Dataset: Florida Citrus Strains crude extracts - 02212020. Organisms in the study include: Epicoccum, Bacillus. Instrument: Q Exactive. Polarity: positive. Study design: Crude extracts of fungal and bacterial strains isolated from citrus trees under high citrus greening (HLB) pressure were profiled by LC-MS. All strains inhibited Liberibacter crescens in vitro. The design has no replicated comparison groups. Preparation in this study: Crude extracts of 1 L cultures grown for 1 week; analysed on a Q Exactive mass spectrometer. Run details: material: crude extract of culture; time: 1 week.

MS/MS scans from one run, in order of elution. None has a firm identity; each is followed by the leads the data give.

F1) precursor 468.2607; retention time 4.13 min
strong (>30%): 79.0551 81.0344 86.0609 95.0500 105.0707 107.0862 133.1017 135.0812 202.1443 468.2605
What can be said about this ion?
Tentative composition C24H38NO8+.
Peak assignments: 468.2605 = C24H38NO8+ (precursor); 202.1443 = C10H20NO3+; 135.0812 = C9H11O+; 133.1017 = C10H13+; 107.0862 = C8H11+; 105.0707 = C8H9+; 95.0500 = C6H7O+; 81.0344 = C5H5O+; 79.0551 = C6H7+

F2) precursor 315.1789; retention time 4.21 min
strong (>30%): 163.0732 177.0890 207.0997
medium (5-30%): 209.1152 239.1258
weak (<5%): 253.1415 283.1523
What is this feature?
The ion is C12H23N6O4+. Another ion of the same compound would help confirm this.

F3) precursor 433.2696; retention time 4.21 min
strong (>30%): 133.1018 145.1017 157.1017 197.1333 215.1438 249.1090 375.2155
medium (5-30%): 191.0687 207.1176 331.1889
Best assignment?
By mass alone: 157.1017 C12H13+, 145.1017 C11H13+, 133.1018 C10H13+. No formula scored well. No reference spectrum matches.

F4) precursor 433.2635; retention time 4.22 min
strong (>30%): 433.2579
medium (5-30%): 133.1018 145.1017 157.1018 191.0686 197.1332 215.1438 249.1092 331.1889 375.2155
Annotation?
By mass alone: 157.1018 C12H13+, 145.1017 C11H13+, 133.1018 C10H13+. No formula scored well. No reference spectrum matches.

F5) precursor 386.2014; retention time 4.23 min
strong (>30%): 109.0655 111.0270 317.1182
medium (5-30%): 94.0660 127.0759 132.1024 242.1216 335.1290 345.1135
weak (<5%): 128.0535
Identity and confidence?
By mass alone: 132.1024 C6H14NO2+, 127.0759 C7H11O2+, 109.0655 C7H9O+, 94.0660 C6H8N+. No formula scored well. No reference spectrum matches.

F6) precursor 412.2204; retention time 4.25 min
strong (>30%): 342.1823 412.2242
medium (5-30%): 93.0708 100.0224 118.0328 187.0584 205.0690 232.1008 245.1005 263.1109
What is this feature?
By mass alone: 93.0708 C7H9+. No formula scored well. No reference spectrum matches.

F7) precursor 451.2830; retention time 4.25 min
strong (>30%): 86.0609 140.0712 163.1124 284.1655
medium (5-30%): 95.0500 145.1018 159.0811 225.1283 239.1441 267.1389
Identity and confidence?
By mass alone: 163.1124 C11H15O+, 145.1018 C11H13+, 140.0712 C7H10NO2+, 95.0500 C6H7O+, 86.0609 C4H8NO+. No formula scored well. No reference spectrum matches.

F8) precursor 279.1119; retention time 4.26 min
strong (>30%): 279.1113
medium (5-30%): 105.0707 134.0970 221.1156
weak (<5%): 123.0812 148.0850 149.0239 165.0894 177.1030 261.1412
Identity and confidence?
The ion is C15H16N2NaO2+. Another ion of the same compound would help confirm this.

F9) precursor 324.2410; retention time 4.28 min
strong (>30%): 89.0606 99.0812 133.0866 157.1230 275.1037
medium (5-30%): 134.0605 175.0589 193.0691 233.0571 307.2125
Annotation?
By mass alone: 99.0812 C6H11O+, 89.0606 C4H9O2+. No formula scored well. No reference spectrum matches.

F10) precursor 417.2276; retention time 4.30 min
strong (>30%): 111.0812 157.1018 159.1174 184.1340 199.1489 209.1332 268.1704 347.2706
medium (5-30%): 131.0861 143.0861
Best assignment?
By mass alone: 159.1174 C12H15+, 157.1018 C12H13+, 143.0861 C11H11+, 131.0861 C10H11+, 111.0812 C7H11O+. No formula scored well. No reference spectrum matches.

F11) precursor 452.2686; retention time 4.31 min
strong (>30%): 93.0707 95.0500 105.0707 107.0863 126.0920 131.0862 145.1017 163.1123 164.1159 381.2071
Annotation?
By mass alone: 163.1123 C11H15O+, 145.1017 C11H13+, 131.0862 C10H11+, 126.0920 C7H12NO+, 107.0863 C8H11+, 105.0707 C8H9+, 95.0500 C6H7O+, 93.0707 C7H9+. No formula scored well. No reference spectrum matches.

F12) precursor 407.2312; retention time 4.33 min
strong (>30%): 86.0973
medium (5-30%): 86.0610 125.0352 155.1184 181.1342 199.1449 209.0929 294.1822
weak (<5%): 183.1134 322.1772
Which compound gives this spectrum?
By mass alone: 155.1184 C8H15N2O+, 125.0352 C5H5N2O2+, 86.0973 C5H12N+, 86.0610 C4H8NO+. No formula scored well. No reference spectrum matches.

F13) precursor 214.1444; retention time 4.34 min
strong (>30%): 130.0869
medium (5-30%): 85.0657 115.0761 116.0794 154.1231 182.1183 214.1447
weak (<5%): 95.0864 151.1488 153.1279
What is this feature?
Likely formula C11H19NO3 ([M+H]+, ion C11H20NO3+).
Peak assignments: 214.1447 = C11H20NO3+ (precursor); 182.1183 = C10H16NO2+ loss of CH4O; 154.1231 = C9H16NO+ loss of C2H4O2; 153.1279 = C10H17O+ loss of CH3NO2; 130.0869 = C6H12NO2+ loss of C5H8O; 115.0761 = C6H11O2+ loss of C5H9NO; 85.0657 = C5H9O+ loss of C6H11NO2

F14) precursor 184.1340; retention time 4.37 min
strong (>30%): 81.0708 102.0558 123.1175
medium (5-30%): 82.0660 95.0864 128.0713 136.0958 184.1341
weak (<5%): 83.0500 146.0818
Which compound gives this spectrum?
Likely formula C10H17NO2 ([M+H]+, ion C10H18NO2+).
Peak assignments: 184.1341 = C10H18NO2+ (precursor); 128.0713 = C6H10NO2+ loss of C4H8; 123.1175 = C9H15+ loss of CH3NO2; 102.0558 = C4H8NO2+ loss of C6H10; 95.0864 = C7H11+ loss of C3H7NO2; 83.0500 = C5H7O+ loss of C5H11NO; 82.0660 = C5H8N+ loss of C5H10O2; 81.0708 = C6H9+ loss of C4H9NO2

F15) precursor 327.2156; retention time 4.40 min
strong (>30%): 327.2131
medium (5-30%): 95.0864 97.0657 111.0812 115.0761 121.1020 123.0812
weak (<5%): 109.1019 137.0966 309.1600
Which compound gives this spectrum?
By mass alone: 137.0966 C9H13O+, 123.0812 C8H11O+, 121.1020 C9H13+, 115.0761 C6H11O2+, 111.0812 C7H11O+, 109.1019 C8H13+, 97.0657 C6H9O+, 95.0864 C7H11+. No formula scored well. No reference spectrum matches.
